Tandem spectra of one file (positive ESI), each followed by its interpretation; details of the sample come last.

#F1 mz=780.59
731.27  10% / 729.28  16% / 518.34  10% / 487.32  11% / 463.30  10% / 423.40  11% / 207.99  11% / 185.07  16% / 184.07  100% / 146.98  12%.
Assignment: Ion formula probably C45H83NO7P+. Retention 7.2 min.

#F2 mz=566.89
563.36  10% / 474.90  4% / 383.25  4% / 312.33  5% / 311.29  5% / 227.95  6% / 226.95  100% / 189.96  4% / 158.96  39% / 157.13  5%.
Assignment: Likely salt cluster ion: C8O8F12Na5+. Retention 12.3 min.

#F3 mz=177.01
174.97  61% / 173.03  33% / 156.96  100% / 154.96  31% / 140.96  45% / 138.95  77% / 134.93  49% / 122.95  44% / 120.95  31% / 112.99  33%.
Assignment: Reads as inorganic or metal-containing ion. Retention 1.5 min.

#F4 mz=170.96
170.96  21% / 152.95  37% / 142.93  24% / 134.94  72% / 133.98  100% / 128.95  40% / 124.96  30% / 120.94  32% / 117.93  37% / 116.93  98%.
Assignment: Reads as inorganic or metal-containing ion. Retention 3.9 min.

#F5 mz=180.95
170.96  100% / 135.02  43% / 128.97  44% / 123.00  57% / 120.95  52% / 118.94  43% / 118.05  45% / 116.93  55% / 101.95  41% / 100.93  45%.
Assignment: Reads as inorganic or metal-containing ion. Retention 1.6 min.

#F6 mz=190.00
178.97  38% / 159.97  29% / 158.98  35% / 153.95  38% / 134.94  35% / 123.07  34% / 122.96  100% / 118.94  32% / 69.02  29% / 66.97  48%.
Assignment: Reads as inorganic or metal-containing ion. Retention 2.5 min.

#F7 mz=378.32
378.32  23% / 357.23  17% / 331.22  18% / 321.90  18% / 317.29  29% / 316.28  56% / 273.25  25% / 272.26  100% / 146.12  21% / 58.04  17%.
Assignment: Ion formula probably C20H44NO5+. Retention 4.7 min.

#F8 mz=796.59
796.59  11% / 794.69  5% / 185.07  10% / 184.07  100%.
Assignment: C45H83NO8P+; most likely C45H82NO8P as [M+H]+. No structure assigned. Retention 9.4 min.

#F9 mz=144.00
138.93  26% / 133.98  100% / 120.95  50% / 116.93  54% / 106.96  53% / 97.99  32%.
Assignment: Reads as inorganic or metal-containing ion. Retention 2.7 min.

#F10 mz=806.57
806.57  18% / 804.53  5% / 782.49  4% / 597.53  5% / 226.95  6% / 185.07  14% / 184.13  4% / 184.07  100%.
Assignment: C46H81NO8P+; most likely C46H80NO8P as [M+H]+. No structure assigned. Retention 10.1 min.

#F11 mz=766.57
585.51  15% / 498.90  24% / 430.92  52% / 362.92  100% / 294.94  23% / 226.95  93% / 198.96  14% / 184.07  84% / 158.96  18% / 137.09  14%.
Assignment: Ion formula probably C44H81NO7P+. Retention 12.0 min.

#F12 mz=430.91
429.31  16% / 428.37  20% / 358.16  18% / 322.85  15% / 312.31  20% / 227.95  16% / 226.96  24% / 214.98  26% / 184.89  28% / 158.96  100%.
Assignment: Reads as inorganic or metal-containing ion. Retention 9.3 min.

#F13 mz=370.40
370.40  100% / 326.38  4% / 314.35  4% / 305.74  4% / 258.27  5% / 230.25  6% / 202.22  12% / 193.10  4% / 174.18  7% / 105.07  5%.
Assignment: Ion formula probably C24H52NO+. Retention 7.2 min.

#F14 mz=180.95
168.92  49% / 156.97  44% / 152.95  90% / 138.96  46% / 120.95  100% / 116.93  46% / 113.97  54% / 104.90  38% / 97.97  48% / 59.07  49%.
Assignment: Reads as inorganic or metal-containing ion. Retention 13.6 min.

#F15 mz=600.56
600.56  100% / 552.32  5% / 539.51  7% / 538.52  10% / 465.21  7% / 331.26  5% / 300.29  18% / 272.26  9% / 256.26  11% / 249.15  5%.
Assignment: Ion formula probably C36H74NO5+. Retention 8.8 min.

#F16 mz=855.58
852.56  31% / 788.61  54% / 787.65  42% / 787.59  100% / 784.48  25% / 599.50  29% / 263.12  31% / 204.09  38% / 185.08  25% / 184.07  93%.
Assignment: Ion formula probably C46H84N2O10P+. Retention 8.4 min.

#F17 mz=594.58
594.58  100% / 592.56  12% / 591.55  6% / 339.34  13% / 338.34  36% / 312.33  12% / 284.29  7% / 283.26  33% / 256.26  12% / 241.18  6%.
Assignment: Ion formula probably C38H76NO3+. Retention 9.8 min.

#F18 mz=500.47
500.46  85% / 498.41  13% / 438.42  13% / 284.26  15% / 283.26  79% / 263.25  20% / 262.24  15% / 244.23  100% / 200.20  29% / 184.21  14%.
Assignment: Ion formula probably C30H62NO4+. Retention 7.8 min.

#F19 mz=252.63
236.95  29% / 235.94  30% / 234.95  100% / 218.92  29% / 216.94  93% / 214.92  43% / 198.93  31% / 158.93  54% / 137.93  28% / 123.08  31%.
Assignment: Reads as inorganic or metal-containing ion. Retention 4.6 min.

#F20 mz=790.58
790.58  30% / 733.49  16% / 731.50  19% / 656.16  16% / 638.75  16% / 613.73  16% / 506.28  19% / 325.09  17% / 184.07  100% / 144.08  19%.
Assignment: Ion formula probably C44H82NNaO7P+. Another ion of the same compound would help confirm this. Retention 7.2 min.

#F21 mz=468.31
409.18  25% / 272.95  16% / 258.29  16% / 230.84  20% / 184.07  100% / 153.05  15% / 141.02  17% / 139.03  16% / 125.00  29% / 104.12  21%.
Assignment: Ion formula probably C22H47NO7P+. Retention 5.6 min.

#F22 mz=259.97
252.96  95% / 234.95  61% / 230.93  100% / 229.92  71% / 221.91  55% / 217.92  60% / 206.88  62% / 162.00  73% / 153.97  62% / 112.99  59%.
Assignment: Reads as inorganic or metal-containing ion. Retention 2.7 min.

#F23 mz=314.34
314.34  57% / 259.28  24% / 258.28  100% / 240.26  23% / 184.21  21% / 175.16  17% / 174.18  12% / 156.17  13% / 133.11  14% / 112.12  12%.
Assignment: Ion formula probably C20H44NO+. Retention 6.2 min.

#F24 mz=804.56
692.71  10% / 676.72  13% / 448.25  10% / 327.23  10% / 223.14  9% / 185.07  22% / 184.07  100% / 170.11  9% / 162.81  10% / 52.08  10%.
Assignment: Ion formula probably C46H79NO8P+. Retention 7.3 min.

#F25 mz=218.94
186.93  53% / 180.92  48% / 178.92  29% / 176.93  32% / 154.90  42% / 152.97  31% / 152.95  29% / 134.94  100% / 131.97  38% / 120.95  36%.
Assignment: Reads as inorganic or metal-containing ion. Retention 1.4 min.

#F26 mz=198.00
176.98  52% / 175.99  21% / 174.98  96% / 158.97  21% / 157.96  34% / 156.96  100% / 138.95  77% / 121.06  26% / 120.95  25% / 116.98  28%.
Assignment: Reads as inorganic or metal-containing ion. Retention 5.5 min.

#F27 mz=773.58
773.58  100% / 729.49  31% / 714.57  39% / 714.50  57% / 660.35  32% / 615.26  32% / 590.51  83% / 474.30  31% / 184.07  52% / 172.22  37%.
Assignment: Tentatively the lipid PC 34:3 (C42H78NO8P, [M+NH4]+). Retention 6.6 min.

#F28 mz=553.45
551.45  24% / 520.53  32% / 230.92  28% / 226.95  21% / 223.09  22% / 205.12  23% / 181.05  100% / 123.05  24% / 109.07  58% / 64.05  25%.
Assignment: Ion formula probably C33H61O6+. Retention 10.5 min.

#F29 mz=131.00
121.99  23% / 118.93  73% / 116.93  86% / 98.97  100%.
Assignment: Reads as inorganic or metal-containing ion. Retention 2.5 min.

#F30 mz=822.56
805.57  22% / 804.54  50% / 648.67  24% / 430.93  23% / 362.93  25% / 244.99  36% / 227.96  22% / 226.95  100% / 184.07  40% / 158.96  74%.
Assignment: Ion formula probably C46H81NO9P+. Retention 10.7 min.

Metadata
Source given for the study: Bryozoan and Tunicates
MS platform: maXis
Study design: Extracts of bryozoan and tunicate invertebrates from a reef were profiled by UPLC-MS/MS for molecular networking.
Preparation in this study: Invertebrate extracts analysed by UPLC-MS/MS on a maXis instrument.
Sample metadata: material: invertebrate extract (bryozoan or tunicate); method: UPLC-MS/MS, maXis
Study: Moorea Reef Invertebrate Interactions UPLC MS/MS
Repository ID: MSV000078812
